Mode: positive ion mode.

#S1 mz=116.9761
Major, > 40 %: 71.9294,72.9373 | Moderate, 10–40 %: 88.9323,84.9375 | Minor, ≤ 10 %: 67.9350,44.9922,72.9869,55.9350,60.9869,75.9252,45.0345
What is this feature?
Reads as inorganic or metal-containing ion. Confidence 0.80.

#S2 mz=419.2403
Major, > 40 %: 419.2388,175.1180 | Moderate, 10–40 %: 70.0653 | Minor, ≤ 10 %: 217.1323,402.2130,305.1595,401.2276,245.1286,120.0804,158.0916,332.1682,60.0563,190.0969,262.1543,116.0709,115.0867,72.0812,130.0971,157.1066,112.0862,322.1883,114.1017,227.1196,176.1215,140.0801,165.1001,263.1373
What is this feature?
Likely prolylphenylalanylarginine, NC(N)=NCCCC(NC(=O)C(Cc1ccccc1)NC(=O)C1CCCN1)C(=O)O or a close isomer (C20H30N6O4, [M+H]+). Class: Polypeptides. Confidence 0.76.
Possible structures for C20H30N6O4 [M+H]+ (probability): prolylphenylalanylarginine, NC(N)=NCCCC(NC(=O)C(Cc1ccccc1)NC(=O)C1CCCN1)C(=O)O, p=76% | something else, p=24%
Assigned peaks: 70.0653 C4H8N+ | 116.0709 C5H10NO2+ | 120.0804 C8H10N+ | 158.0916 C6H12N3O2+ | 175.1180 C6H15N4O2+ | 190.0969 C10H12N3O+ | 217.1323 C13H17N2O+ | 245.1286 C14H17N2O2+ | 262.1543 C14H20N3O2+ | 305.1595 C15H21N4O3+ | 401.2276 C20H29N6O3+ (H2O lost) | 402.2130 C20H28N5O4+ (NH3 lost) | 419.2388 C20H31N6O4+ precursor

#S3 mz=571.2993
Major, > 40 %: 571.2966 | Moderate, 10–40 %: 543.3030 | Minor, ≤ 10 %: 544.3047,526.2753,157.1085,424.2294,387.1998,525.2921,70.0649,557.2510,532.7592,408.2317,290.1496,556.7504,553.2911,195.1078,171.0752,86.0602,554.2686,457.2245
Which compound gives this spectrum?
Ion formula probably C27H39N8O6+. Class: Carboxylic acids and derivatives. Confidence 0.76.
Possible structures for C27H38N8O6 [M+H]+ (probability): N=C(N)NCCCC1NC(=O)C2CCCN2C(=O)CNC(=O)C2CC(O)CN2C(=O)C(Cc2ccccc2)NC1=O (in silico), p=5% | N=C(N)NCCCC1NC(=O)C2CCCN2C(=O)C(Cc2ccc(O)cc2)NC(=O)CNC(=O)C2CCCN2C1=O (in silico), p=5% | something else, p=90%
Assigned peaks: 157.1085 C6H13N4O+ | 424.2294 C18H30N7O5+ | 525.2921 C26H37N8O4+ (CH2O2 lost) | 526.2753 C26H36N7O5+ (CH3NO lost) | 543.3030 C26H39N8O5+ (CO lost) | 571.2966 C27H39N8O6+ precursor

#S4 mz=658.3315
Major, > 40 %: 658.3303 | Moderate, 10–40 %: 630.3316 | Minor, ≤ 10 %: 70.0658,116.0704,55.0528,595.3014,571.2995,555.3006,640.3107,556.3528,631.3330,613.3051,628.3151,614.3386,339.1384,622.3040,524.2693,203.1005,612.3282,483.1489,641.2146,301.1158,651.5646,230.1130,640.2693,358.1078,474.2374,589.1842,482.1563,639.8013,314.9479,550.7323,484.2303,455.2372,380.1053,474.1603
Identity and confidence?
Neutral losses: CO2 to 614.3386. Small ions: 116.0704 C5H10NO2+. Formula: undetermined. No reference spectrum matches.

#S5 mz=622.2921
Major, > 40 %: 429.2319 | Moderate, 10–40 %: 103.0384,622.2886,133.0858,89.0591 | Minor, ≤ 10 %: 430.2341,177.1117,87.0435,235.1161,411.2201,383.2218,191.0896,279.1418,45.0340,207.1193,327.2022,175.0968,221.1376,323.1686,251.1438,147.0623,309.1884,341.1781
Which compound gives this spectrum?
Likely formula C24H44O17 ([M+NH4]+, ion C24H48NO17+). Class: Organooxygen compounds. Confidence 0.79.
Possible structures for C24H44O17 [M+NH4]+ (probability): O=C(COCCOCCOCCOCCOCCOCCOCCOCCO)OC1OC(C(=O)O)C(O)C(O)C1O (in silico), p=17% | something else, p=83%
Assigned peaks: 45.0340 C2H5O+ | 87.0435 C4H7O2+ | 89.0591 C4H9O2+ | 103.0384 C4H7O3+ | 133.0858 C6H13O3+ | 177.1117 C8H17O4+ | 235.1161 C10H19O6+ | 411.2201 C18H35O10+ | 429.2319 C18H37O11+ | 622.2886 C24H48NO17+ precursor

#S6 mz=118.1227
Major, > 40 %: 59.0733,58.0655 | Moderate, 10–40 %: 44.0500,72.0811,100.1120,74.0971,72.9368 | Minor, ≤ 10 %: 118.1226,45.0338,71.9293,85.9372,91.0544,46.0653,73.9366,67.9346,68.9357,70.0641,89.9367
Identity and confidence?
[M+H]+ of C6H15NO, probably N,N-Diethylethanolamine, CCN(CC)CCO. Class: Organonitrogen compounds. Confidence 0.79.
Possible structures for C6H15NO [M+H]+ (probability): N,N-Diethylethanolamine, CCN(CC)CCO, p=79% | something else, p=21%
Assigned peaks: 44.0500 C2H6N+ (C4H10O lost) | 45.0338 C2H5O+ (C4H11N lost) | 46.0653 C2H8N+ (C4H8O lost) | 58.0655 C3H8N+ (C3H8O lost) | 72.0811 C4H10N+ (C2H6O lost) | 74.0971 C4H12N+ (C2H4O lost) | 100.1120 C6H14N+ (H2O lost) | 118.1226 C6H16NO+ precursor

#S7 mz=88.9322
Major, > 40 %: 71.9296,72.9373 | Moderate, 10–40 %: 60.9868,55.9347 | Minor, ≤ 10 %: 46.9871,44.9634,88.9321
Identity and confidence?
Reads as inorganic or metal-containing ion. Confidence 0.80.

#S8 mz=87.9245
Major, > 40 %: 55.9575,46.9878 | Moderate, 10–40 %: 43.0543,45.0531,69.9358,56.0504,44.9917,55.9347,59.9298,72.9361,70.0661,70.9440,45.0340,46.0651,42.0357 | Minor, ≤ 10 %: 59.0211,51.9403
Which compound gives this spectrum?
Neutral losses: CO to 59.9298. Formula: undetermined. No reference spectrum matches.

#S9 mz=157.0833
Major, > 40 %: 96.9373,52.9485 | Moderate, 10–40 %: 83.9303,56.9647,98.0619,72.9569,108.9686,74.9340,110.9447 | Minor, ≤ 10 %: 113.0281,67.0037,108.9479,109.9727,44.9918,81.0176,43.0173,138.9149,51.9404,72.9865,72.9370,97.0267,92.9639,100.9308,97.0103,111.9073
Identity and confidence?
Reads as inorganic or metal-containing ion. Confidence 0.80.

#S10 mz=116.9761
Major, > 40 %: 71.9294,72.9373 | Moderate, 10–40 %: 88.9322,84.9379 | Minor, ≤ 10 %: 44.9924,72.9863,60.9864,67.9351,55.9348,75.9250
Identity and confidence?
Reads as inorganic or metal-containing ion. Confidence 0.80.

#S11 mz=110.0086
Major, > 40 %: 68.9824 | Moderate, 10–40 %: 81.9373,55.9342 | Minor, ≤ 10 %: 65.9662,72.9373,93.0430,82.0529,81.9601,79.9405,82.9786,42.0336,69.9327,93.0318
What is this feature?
Reads as inorganic or metal-containing ion. Confidence 0.80.

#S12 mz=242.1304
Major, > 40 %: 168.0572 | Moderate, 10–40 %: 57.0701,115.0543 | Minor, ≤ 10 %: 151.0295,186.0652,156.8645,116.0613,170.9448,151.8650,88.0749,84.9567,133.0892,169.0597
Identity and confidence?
Tentatively threo-Dihydrobupropion, CC(NC(C)(C)C)C(O)c1cccc(Cl)c1 (C13H20ClNO, [M+H]+). This spectrum alone may not be enough to confirm it. Confidence 0.57.
Possible structures for C13H20ClNO [M+H]+ (probability): threo-Dihydrobupropion, CC(NC(C)(C)C)C(O)c1cccc(Cl)c1, p=57% | something else, p=43%
Assigned peaks: 57.0701 C4H9+ | 115.0543 C9H7+ | 168.0572 C9H11ClN+ (C4H10O lost)

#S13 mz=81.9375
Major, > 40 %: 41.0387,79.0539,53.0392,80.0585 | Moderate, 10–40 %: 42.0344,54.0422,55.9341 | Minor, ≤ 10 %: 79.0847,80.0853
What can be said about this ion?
Formula: undetermined. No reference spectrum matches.

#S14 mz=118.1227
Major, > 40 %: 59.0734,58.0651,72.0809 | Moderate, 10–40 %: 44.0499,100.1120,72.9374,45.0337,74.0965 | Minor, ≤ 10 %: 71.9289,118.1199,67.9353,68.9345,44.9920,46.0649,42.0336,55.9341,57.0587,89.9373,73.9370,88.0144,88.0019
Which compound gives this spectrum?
[M+H]+ of C6H15NO, probably N,N-Diethylethanolamine, CCN(CC)CCO. Class: Organonitrogen compounds. Confidence 0.79.
Possible structures for C6H15NO [M+H]+ (probability): N,N-Diethylethanolamine, CCN(CC)CCO, p=79% | something else, p=21%
Assigned peaks: 44.0499 C2H6N+ (C4H10O lost) | 45.0337 C2H5O+ (C4H11N lost) | 58.0651 C3H8N+ (C3H8O lost) | 72.0809 C4H10N+ (C2H6O lost) | 74.0965 C4H12N+ (C2H4O lost) | 100.1120 C6H14N+ (H2O lost)

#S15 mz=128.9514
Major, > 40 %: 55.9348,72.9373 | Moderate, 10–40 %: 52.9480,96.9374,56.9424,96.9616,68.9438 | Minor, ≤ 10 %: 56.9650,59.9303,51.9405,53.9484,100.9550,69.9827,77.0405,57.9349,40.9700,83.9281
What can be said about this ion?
Reads as inorganic or metal-containing ion. Confidence 0.80.

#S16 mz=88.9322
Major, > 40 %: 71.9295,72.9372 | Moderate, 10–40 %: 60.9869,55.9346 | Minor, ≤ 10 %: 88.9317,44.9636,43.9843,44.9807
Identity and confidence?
Reads as inorganic or metal-containing ion. Confidence 0.80.

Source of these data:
Source: Homo sapiens
MS platform: 6545 Q-TOF LC/MS
Dataset: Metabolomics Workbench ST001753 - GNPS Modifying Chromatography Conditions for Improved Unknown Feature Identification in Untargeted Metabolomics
Keywords: GNPS
MassIVE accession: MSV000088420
